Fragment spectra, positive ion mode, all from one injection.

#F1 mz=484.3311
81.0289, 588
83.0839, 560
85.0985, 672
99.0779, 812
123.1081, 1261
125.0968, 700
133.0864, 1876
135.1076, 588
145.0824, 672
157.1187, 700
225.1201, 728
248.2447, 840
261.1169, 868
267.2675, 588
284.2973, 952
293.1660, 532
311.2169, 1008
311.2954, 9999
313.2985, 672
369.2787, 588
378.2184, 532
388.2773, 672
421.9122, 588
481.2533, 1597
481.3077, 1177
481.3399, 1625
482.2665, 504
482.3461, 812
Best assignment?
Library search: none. No formula scored well. Low-mass fragments fit 133.0864 C6H13O3+, 125.0968 C8H13O+. Commonly read as 133.0864 (polyethylene glycol unit), though other structures fit. RT 473 s.

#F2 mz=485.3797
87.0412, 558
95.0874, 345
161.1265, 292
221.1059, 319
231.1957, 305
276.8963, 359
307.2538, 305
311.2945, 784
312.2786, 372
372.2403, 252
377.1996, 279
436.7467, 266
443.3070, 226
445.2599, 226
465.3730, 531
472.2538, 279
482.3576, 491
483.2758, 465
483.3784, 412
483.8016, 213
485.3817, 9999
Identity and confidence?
Tentative composition C26H54NaO6+. This ion alone may not settle the call. RT 475 s.

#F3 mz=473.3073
118.0925, 607
133.0829, 1319
140.1047, 765
188.1035, 1214
195.1181, 897
221.1369, 528 C10H21O5+
290.0076, 528
311.2935, 6728 C20H39O2+
313.2947, 660
317.2835, 580 C22H37O+
457.3088, 580
471.2168, 686
471.2721, 580
471.3320, 1610
473.3115, 9999 precursor
What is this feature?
Tentative composition C25H45O8+. A better scan would help confirm this. (p = 0.66). RT 475 s.

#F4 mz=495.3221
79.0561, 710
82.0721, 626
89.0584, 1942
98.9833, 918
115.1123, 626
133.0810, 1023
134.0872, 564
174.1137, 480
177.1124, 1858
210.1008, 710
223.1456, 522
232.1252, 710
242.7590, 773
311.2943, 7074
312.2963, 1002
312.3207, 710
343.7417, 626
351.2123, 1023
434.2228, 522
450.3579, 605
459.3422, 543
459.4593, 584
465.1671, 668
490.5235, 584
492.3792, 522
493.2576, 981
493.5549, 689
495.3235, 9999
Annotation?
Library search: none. No formula scored well. Low-mass fragments fit 115.1123 C7H15O+. RT 473 s.

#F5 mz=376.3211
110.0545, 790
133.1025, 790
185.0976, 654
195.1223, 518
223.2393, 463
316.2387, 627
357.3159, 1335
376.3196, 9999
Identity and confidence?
Tentative composition C24H42NO2+. RT 473 s.

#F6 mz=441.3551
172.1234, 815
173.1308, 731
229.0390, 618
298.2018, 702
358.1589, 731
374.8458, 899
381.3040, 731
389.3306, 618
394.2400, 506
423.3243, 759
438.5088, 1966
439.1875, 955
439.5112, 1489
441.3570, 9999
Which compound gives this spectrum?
Tentative composition C26H49O5+. A better scan would help confirm this. RT 477 s.

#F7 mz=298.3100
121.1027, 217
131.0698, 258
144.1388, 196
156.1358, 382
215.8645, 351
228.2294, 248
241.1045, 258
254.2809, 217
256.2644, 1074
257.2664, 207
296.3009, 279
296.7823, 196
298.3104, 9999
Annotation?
Ion formula C19H40NO+; adduct and structure open. RT 474 s.

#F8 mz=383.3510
83.0863, 565 C6H11+
88.0736, 453
109.1002, 9999 C8H13+
112.0791, 588
114.0905, 746
127.1124, 4909 C8H15O+
135.1155, 1086
137.0437, 837
138.1306, 633
145.0977, 498
153.0612, 453
169.1589, 520 C11H21O+
229.1009, 746
240.2352, 724
243.1153, 543
258.1766, 430
303.2952, 362
321.1933, 430
322.2408, 679
338.3410, 2827
339.3405, 1018
365.3351, 1991
366.3379, 407
381.2242, 814
381.2641, 475
381.2980, 1968
381.3370, 1380
What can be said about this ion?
Ion formula C24H47O3+; adduct and structure open. A better scan would help confirm this. (p = 0.95). RT 467 s.

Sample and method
Organism: Homo sapiens
Mass spectrometer: maXis impact HD
Method: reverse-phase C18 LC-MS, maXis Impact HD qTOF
Material: stool (fecal swab)
Extract: 90% ethanol-water
Title: American Gut Phase 1 - Metabolomics
